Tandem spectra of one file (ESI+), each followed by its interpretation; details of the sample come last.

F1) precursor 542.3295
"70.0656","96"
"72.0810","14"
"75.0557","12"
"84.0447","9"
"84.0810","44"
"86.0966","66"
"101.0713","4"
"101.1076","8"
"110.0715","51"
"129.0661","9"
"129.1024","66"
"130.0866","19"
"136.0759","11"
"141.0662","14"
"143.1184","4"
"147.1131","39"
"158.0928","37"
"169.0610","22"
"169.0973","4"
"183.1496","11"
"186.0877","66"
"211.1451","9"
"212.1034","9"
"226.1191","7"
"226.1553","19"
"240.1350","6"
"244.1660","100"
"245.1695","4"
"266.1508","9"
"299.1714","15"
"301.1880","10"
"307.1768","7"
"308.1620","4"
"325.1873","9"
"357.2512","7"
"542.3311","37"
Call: C24H44N7O7+; most likely C24H43N7O7 as [M+H]+. No structure assigned. Class: Polypeptides. This scan alone may not settle the call. Retention 0.5 min.

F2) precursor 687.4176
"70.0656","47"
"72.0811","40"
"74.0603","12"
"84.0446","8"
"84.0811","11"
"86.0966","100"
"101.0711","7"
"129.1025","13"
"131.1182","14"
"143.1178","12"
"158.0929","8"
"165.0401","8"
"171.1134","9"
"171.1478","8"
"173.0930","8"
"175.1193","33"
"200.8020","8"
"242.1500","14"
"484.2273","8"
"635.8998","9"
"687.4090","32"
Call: Fragments with one fitting formula: 86.0966 C5H12N+, 72.0811 C4H10N+, 70.0656 C4H8N+. Candidate ion formulas, none certain: C33H59N4O11+ (86% of fragment height). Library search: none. Retention 0.6 min.

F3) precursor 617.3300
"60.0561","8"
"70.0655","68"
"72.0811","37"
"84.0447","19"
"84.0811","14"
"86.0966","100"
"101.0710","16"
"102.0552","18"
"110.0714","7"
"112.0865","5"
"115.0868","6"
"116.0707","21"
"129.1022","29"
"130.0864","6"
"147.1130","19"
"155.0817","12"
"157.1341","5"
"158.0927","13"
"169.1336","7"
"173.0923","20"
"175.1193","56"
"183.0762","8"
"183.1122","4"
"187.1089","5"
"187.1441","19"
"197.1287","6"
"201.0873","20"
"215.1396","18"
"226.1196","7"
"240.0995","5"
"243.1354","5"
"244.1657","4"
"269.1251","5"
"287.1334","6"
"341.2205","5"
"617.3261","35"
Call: Fragments with one fitting formula: 86.0966 C5H12N+, 72.0811 C4H10N+, 70.0655 C4H8N+. Candidate ion formulas, none certain: C30H45N6O8+ (100% of fragment height). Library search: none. Retention 0.7 min.

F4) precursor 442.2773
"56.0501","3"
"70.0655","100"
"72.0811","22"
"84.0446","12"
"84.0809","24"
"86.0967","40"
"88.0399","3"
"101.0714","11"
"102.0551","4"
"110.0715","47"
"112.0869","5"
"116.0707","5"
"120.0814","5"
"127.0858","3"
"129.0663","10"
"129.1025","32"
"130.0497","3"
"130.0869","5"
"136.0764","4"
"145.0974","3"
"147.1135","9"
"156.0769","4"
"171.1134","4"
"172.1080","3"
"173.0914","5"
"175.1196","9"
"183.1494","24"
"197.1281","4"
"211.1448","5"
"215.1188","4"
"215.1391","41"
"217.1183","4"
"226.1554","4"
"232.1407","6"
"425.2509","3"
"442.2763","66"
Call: C19H36N7O5+; most likely C19H35N7O5 as [M+H]+. No structure assigned. This scan alone may not settle the call. Retention 0.8 min.

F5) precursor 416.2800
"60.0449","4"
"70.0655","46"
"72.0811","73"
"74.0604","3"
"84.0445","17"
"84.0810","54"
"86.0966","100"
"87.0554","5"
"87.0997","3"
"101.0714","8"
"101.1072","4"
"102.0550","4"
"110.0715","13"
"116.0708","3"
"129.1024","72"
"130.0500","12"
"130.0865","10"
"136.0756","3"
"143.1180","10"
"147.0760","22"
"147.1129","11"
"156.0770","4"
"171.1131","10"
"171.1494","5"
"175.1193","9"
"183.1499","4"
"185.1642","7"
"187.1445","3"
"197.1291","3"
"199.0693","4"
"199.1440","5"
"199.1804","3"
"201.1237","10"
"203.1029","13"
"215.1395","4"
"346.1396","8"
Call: Fragments with one fitting formula: 86.0966 C5H12N+, 84.0810 C5H10N+, 72.0811 C4H10N+. Formula: undetermined. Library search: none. Retention 1.1 min.

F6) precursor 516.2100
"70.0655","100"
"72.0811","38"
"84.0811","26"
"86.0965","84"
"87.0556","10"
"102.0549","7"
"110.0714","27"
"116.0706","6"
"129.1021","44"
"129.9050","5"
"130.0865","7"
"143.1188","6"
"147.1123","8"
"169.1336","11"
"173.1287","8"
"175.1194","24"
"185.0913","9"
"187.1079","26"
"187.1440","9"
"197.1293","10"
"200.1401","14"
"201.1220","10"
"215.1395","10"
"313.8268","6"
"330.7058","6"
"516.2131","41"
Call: Fragments with one fitting formula: 86.0965 C5H12N+, 72.0811 C4H10N+, 70.0655 C4H8N+. Formula: undetermined. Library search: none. Retention 1.2 min.

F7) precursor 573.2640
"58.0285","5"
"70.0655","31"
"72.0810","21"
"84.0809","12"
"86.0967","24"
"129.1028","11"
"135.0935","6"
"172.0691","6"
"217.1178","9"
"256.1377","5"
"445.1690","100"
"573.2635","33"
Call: C25H38N6NaO8+; most likely C25H38N6O8 as [M+Na]+. No structure assigned. Class: Polypeptides. This ion alone may not settle the call. Retention 1.6 min.

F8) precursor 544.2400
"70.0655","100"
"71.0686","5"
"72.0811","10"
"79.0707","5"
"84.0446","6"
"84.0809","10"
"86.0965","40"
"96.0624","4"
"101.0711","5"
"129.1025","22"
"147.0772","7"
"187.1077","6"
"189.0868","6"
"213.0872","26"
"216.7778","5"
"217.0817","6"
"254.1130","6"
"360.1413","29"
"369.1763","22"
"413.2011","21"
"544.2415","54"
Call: Best ion formula, uncertain: C21H39N5NaO8S+. This ion alone may not settle the call. Retention 1.7 min.

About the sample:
Organism: Mus musculus
Mass spectrometer: Q Exactive
Sample: extract: methanol-water (1:1); method: reverse phase C18, positive ESI, Q Exactive; material: ileum
Data set: ABX 3D Mouse Plates 1-16
Accession: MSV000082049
